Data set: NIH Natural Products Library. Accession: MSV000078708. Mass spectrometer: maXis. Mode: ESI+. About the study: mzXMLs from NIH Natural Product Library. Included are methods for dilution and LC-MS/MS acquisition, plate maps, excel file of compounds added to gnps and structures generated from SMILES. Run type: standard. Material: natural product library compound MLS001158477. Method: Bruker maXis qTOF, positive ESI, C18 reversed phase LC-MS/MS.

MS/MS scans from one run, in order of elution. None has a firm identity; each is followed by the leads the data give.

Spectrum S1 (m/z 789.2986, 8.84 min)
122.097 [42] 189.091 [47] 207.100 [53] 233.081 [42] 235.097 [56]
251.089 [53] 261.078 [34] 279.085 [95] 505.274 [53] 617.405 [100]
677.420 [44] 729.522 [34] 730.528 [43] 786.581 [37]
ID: Fragments with one fitting formula: 122.097 C8H12N+.

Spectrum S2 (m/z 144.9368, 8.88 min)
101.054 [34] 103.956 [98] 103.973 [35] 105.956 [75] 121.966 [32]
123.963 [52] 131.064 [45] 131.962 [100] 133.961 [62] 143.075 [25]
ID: Reads as inorganic or metal-containing ion.

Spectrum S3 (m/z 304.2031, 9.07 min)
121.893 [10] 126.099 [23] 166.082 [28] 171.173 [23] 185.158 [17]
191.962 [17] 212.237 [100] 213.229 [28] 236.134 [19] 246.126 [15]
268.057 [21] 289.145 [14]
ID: Tentative formulas, best first: C15H31NO3P+ (40% of fragment height).
